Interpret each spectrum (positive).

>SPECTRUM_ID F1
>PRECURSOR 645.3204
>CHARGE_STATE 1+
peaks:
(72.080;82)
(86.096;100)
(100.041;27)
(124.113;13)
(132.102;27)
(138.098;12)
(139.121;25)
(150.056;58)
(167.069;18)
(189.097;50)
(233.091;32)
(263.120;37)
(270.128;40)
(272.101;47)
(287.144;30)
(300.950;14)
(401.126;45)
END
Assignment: Fragments with one fitting formula: 124.113 C8H14N+, 100.041 C4H6NO2+, 86.096 C5H12N+, 72.080 C4H10N+. No confident formula. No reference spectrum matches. Retention time: 20.0 min.

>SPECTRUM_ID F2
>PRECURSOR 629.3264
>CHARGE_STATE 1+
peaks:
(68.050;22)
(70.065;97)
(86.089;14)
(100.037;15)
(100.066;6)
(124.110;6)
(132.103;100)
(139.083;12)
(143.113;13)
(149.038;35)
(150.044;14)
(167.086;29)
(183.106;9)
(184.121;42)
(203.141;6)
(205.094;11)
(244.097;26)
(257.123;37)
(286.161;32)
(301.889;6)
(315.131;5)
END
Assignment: Fragments with one fitting formula: 70.065 C4H8N+, 68.050 C4H6N+. No confident formula. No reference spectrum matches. Retention time: 20.0 min.

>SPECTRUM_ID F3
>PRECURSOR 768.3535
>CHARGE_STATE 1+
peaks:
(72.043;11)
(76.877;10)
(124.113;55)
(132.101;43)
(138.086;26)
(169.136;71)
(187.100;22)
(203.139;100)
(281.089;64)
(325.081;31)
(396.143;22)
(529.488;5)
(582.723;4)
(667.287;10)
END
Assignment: Fragments with one fitting formula: 124.113 C8H14N+, 72.043 C3H6NO+. No confident formula. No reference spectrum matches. Retention time: 21.2 min.

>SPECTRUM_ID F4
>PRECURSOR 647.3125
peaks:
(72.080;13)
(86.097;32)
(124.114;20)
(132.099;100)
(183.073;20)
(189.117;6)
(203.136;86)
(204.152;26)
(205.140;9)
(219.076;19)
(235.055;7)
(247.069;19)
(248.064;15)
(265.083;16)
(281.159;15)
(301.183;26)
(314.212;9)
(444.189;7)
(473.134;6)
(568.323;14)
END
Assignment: Fragments with one fitting formula: 86.097 C5H12N+, 72.080 C4H10N+. No confident formula. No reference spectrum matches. Retention time: 21.1 min.

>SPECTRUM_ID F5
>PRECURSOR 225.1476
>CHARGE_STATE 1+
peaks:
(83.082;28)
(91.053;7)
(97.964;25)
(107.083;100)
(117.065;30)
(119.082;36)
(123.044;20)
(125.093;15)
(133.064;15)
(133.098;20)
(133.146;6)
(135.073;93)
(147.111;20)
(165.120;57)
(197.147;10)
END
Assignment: Tentative composition C13H21O3+. A better scan would help confirm this. Much of the strong signal is not assigned to this ion. Retention time: 19.5 min.

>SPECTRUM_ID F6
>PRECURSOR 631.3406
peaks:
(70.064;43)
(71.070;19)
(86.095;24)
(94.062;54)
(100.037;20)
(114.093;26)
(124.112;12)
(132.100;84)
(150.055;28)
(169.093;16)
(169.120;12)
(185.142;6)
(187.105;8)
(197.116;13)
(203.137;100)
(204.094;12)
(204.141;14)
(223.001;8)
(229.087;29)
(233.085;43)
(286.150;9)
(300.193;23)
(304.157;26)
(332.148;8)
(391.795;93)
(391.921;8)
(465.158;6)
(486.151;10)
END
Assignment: Fragments with one fitting formula: 86.095 C5H12N+, 70.064 C4H8N+. No confident formula. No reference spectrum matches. Retention time: 19.9 min.

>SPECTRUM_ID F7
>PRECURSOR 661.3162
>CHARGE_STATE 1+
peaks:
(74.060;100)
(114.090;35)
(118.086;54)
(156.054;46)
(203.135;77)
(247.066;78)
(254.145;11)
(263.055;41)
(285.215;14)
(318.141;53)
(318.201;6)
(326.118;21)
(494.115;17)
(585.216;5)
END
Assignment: Fragments with one fitting formula: 118.086 C5H12NO2+, 74.060 C3H8NO+. No confident formula. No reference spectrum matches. Retention time: 20.0 min.

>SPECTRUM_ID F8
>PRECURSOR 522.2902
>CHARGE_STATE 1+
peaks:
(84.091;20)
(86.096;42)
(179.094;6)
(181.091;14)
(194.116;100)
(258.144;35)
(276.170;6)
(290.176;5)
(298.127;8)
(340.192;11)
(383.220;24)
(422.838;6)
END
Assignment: Fragments with one fitting formula: 86.096 C5H12N+. Formula candidates: C28H44NO6S+ 0.15. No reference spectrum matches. Retention time: 19.5 min.

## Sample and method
Organism or sample type: Nocardia sp.
Instrument: 6530A Q-TOF LC/MS
Preparation in this study: Bacterial extracts at 300 ng/uL, 2 uL injection, reverse phase C18 LC, positive electrospray ionization on an Agilent 6530A Q-TOF.
Latitude and longitude as deposited: 26.59 N, 102.03 W
Strain: CC216A
Data set: Mexican Actinobacterial Isolates
